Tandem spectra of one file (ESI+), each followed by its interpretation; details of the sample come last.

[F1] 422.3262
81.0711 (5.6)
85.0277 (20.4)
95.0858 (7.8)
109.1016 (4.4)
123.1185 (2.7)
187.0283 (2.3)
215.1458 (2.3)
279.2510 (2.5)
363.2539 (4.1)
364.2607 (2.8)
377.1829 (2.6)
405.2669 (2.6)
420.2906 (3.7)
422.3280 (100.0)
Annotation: Small ions: 95.0858 C7H11+, 85.0277 C4H5O2+. Candidate ion formulas, none certain: C25H44NO4+ (40% of fragment height). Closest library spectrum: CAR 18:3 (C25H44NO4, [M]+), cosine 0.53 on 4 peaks; too weak to name it. Retention 4.9 min.

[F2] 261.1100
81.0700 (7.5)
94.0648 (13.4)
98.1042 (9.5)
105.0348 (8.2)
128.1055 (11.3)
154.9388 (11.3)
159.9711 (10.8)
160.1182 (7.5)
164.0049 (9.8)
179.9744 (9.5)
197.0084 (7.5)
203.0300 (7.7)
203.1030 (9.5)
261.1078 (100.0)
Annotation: Tentative composition C13H18NaO4+. This ion alone may not settle the call. Retention 4.9 min.

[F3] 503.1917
105.0329 (30.0) "C7H5O+"
149.0594 (100.0) "C9H9O2+"
150.0629 (10.1)
193.0889 (10.6)
195.0020 (6.9)
337.1305 (8.8)
373.2322 (2.1)
501.3032 (2.8)
Annotation: Ion C26H31O10+, likely [M+H]+ of C26H30O10; structure open. A better scan would help confirm this. (p = 0.74). Retention 4.9 min.
Structure candidates for C26H30O10 [M+H]+, most likely first: O=C(CCC(=O)OCCOCCOC(=O)c1ccccc1)OCCOCCOC(=O)c1ccccc1 (in silico) (0.12); other (0.88)

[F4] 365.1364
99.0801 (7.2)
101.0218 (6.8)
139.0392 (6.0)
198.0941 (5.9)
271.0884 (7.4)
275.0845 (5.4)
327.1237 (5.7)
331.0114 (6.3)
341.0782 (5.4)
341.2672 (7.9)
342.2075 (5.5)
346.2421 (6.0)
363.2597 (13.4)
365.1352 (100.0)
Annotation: Tentative composition C20H22NaO5+. A better scan would help confirm this. Retention 4.9 min.

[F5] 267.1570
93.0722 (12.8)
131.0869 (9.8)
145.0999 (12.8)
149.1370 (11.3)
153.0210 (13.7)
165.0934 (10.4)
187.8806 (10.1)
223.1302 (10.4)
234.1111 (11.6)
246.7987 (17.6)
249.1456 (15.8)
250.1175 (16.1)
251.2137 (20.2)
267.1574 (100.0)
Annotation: The ion is C13H24NaO4+. This ion alone may not settle the call. Retention 5.0 min.

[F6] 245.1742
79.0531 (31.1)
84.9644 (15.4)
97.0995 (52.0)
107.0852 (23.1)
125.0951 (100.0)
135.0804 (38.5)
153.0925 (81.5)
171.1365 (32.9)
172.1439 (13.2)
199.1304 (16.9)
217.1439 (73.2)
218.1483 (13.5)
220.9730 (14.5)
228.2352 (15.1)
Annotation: [M+H]+ of C13H24O4; a weak lead is Diethyl azelate, CCOC(=O)CCCCCCCC(=O)OCC or something close to it. Much of the strong signal is not assigned to this ion. Retention 5.0 min.

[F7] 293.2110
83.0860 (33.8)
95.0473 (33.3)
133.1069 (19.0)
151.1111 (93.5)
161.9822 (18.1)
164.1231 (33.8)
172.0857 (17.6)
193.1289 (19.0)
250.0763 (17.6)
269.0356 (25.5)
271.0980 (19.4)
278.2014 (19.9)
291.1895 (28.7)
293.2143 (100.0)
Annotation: Small ions: 151.1111 C10H15O+. Retention 5.0 min.

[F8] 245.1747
81.0681 (8.3)
83.0838 (23.7)
97.1008 (53.2) "C7H13+"
107.0849 (15.4) "C8H11+"
109.1011 (9.9) "C8H13+"
112.9913 (7.8)
125.0968 (47.7)
135.0806 (15.0)
153.0911 (32.1)
171.1400 (20.6)
199.1320 (34.4) "C11H19O3+ (loss of C2H6O)"
200.1342 (10.3)
217.1436 (100.0) "C11H21O4+ (loss of C2H4)"
218.1473 (17.6)
Annotation: [M+H]+ of C13H24O4; a weak lead is Diethyl azelate, CCOC(=O)CCCCCCCC(=O)OCC or something close to it. A better scan would help confirm this. (p = 0.69). Retention 5.0 min.
Structure candidates for C13H24O4 [M+H]+, most likely first: Diethyl azelate, CCOC(=O)CCCCCCCC(=O)OCC (0.42); other (0.58)

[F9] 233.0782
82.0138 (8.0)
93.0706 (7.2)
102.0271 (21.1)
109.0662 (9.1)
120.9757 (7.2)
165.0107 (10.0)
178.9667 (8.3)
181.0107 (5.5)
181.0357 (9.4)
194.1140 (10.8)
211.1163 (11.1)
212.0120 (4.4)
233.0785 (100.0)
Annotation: Tentative composition C11H14NaO4+. A better scan would help confirm this. Retention 5.0 min.

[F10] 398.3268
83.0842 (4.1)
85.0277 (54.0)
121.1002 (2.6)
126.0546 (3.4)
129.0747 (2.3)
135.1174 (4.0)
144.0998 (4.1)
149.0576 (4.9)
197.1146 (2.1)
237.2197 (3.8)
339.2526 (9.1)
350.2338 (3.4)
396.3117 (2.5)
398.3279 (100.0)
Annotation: Neutral losses: C3H9N to 339.2526. Small ions: 126.0546 C6H8NO2+, 85.0277 C4H5O2+. Candidate ion formulas, none certain: C23H44NO4+ (30% of fragment height). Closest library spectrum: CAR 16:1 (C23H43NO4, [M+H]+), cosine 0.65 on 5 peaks; too weak to name it. Retention 5.0 min.

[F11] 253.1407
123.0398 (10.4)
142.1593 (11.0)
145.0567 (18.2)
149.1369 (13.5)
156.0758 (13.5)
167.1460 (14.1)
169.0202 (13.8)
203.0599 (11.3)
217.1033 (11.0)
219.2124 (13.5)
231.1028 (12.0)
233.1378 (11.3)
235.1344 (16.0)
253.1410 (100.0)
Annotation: Tentative composition C12H22NaO4+. A better scan would help confirm this. Much of the strong signal is not assigned to this ion. Retention 5.0 min.

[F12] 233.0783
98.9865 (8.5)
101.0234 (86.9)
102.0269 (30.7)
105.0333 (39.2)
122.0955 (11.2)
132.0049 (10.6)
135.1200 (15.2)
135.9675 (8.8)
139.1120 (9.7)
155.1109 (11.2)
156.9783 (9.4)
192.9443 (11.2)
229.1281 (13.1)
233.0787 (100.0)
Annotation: Tentative composition C11H14NaO4+. A better scan would help confirm this. Retention 5.0 min.

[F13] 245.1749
83.0865 (12.9)
97.1017 (65.8) "C7H13+"
107.0855 (31.2) "C8H11+"
109.1030 (8.7)
125.0954 (100.0) "C8H13O+"
135.0794 (43.9)
153.0933 (21.9)
166.0909 (8.7)
173.1188 (7.8)
199.1310 (37.3)
200.1366 (11.7)
217.1438 (69.8) "C11H21O4+ (loss of C2H4)"
218.1470 (10.6)
226.1795 (9.1)
Annotation: [M+H]+ of C13H24O4; a weak lead is Diethyl azelate, CCOC(=O)CCCCCCCC(=O)OCC or something close to it. A better scan would help confirm this. (p = 0.69). Retention 5.0 min.
Structure candidates for C13H24O4 [M+H]+, most likely first: Diethyl azelate, CCOC(=O)CCCCCCCC(=O)OCC (0.39); other (0.61)

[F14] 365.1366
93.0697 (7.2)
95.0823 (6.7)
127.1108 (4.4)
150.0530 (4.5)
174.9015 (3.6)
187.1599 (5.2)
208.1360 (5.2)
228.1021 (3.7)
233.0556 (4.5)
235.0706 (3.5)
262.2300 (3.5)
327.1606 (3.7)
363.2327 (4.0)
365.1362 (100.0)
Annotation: Tentative composition C20H22NaO5+. A better scan would help confirm this. Retention 5.0 min.

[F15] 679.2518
177.1131 (5.7)
268.1276 (5.6)
337.1047 (45.1) "C18H18NaO5+"
337.2393 (6.3)
351.1171 (15.7) "C28H15+"
365.1367 (100.0) "C22H21O5+"
366.1227 (5.9)
367.1426 (5.6)
505.2773 (5.3)
549.3776 (5.3)
579.3290 (5.8)
676.4181 (10.0)
677.3809 (12.6)
677.4328 (6.5)
Annotation: Tentative composition C38H40NaO10+. This ion alone may not settle the call. (p = 0.74). Retention 5.0 min.

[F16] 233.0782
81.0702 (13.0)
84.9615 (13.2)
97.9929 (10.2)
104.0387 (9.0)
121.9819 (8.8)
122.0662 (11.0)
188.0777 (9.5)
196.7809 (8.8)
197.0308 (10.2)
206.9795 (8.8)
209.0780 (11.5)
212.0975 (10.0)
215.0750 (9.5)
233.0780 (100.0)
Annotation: Tentative composition C11H14NaO4+. A better scan would help confirm this. Retention 5.1 min.

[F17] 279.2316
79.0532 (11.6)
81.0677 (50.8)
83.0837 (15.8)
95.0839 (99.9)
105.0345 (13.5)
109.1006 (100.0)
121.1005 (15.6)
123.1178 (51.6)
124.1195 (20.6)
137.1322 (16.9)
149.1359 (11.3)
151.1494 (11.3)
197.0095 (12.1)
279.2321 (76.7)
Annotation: The ion is C18H31O2+. A better scan would help confirm this. Retention 5.1 min.

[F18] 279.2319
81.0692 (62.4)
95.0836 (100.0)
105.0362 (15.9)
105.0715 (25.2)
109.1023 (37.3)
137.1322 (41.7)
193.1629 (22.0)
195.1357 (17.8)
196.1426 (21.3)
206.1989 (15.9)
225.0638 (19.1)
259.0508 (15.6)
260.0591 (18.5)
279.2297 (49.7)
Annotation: The ion is C18H31O2+. Much of the strong signal is not assigned to this ion. Retention 5.1 min.

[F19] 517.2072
77.0382 (4.6) "C6H5+"
105.0335 (20.7) "C7H5O+"
113.0585 (2.5)
149.0591 (100.0) "C9H9O2+"
150.0630 (7.2)
193.0874 (19.0)
194.0935 (3.1)
207.1290 (2.1)
Annotation: Tentative composition C27H33O10+. (p = 0.90). Retention 5.1 min.
Structure candidates for C27H32O10 [M+H]+, most likely first: O=C(CCCC(=O)OCCOCCOC(=O)c1ccccc1)OCCOCCOC(=O)c1ccccc1 (in silico) (0.15); CC(C)(C(=O)OCCOCCOC(=O)c1ccccc1)C(=O)OCCOCCOC(=O)c1ccccc1 (in silico) (0.03); other (0.82)

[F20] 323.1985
97.0618 (4.7)
97.1018 (5.2) "C7H13+"
109.0052 (12.1) "C2H6O3P+"
118.0399 (4.5)
123.1171 (4.8) "C9H15+"
136.9993 (100.0) "C3H6O4P+"
152.0681 (4.6)
155.0083 (18.5)
211.0747 (38.0)
249.1288 (4.3)
251.0725 (5.9)
267.1403 (13.3)
267.9802 (4.1)
301.1940 (5.6)
Annotation: Ion C15H32O5P+, likely [M+H]+ of C15H31O5P; structure open. A better scan would help confirm this. (p = 0.73). Retention 5.2 min.

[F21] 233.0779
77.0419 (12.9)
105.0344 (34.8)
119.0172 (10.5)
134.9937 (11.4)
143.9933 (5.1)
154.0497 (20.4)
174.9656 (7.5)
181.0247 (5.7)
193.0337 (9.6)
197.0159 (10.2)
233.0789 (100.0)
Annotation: Tentative composition C11H14NaO4+. A better scan would help confirm this. Retention 5.2 min.

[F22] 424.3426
81.0697 (2.8) "C6H9+"
83.0850 (1.7) "C6H11+"
85.0279 (36.1) "C4H5O2+"
86.0306 (2.3)
95.0856 (1.2)
97.0998 (1.2)
111.1152 (0.7)
144.1016 (2.7) "C7H14NO2+"
245.2247 (0.7)
263.2396 (1.0)
269.1747 (0.9)
365.2670 (1.6) "C22H37O4+ (loss of C3H9N)"
424.3427 (100.0) "precursor"
Annotation: The ion is C25H46NO4+. Class: Fatty Acyls. (p = 1.00). Retention 5.2 min.

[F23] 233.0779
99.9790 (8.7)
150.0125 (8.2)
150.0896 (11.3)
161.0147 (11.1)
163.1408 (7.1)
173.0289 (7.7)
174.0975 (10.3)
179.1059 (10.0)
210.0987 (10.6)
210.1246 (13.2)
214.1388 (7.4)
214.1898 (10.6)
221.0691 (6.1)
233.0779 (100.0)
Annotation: Tentative composition C11H14NaO4+. A better scan would help confirm this. Retention 5.2 min.

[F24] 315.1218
77.0391 (7.9) "C6H5+ phenyl"
91.0534 (3.4)
95.0481 (2.3)
105.0330 (27.2) "C7H5O+ benzoyl"
106.0367 (4.5)
125.0993 (2.3)
149.0600 (100.0) "C9H9O2+ (*CCOC(=O)c1ccccc1)"
150.0646 (14.3)
159.0061 (2.1)
179.0000 (2.8)
261.1092 (2.6)
313.2361 (7.9)
Annotation: Likely Diethylene glycol dibenzoate, O=C(OCCOCCOC(=O)c1ccccc1)c1ccccc1 (C18H18O5, [M+H]+). A better scan would help confirm this. (p = 0.86). Retention 5.2 min.
Structure candidates for C18H18O5 [M+H]+, most likely first: Diethylene glycol dibenzoate, O=C(OCCOCCOC(=O)c1ccccc1)c1ccccc1 (0.86); other (0.14)

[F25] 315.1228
79.0535 (3.1)
97.1025 (4.3)
105.0327 (53.1) "C7H5O+ benzoyl"
117.0560 (3.3)
129.1333 (3.4)
145.1033 (5.3)
149.0293 (2.8)
149.0597 (100.0) "C9H9O2+ (*CCOC(=O)c1ccccc1)"
150.0627 (20.4)
205.0750 (2.6)
277.2168 (3.8)
280.2143 (2.9)
313.1805 (3.2)
313.2351 (48.4)
Annotation: Likely Diethylene glycol dibenzoate, O=C(OCCOCCOC(=O)c1ccccc1)c1ccccc1 (C18H18O5, [M+H]+). A better scan would help confirm this. (p = 0.87). Retention 5.2 min.
Structure candidates for C18H18O5 [M+H]+, most likely first: Diethylene glycol dibenzoate, O=C(OCCOCCOC(=O)c1ccccc1)c1ccccc1 (0.87); other (0.13)

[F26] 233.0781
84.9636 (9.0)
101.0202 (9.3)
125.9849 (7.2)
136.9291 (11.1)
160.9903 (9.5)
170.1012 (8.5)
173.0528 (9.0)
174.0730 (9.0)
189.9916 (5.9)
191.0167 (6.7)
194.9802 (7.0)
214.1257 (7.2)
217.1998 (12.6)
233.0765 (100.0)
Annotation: Tentative composition C11H14NaO4+. A better scan would help confirm this. Retention 5.2 min.

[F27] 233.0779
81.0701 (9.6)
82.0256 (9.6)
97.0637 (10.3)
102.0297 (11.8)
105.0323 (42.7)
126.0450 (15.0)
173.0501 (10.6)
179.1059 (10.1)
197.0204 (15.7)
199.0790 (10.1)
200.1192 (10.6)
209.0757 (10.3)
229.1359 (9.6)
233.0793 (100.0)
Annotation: Tentative composition C11H14NaO4+. A better scan would help confirm this. Retention 5.3 min.

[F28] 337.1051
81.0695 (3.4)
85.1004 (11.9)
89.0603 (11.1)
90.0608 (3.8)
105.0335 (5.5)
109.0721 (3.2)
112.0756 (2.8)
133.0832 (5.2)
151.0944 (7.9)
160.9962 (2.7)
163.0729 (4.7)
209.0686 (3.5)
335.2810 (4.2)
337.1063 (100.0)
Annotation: Small ions: 112.0756 C6H10NO+, 85.1004 C6H13+, 81.0695 C6H9+. Retention 5.3 min.

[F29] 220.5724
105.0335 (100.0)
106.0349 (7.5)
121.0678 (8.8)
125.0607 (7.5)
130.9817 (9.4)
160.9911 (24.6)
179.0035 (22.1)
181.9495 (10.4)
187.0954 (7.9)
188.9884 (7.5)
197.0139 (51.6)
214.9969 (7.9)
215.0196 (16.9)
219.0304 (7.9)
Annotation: No annotation. Retention 5.3 min.

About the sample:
Source: Homo sapiens
MS platform: maXis
Recent antibiotic use: <6 months
Material: stool
Extract: ethanol extraction
Dataset: CMI - UVA Fecal Metabolomics 10.11.2018
Keywords: CMI, GNPS, Fecal, Metabolomics
MassIVE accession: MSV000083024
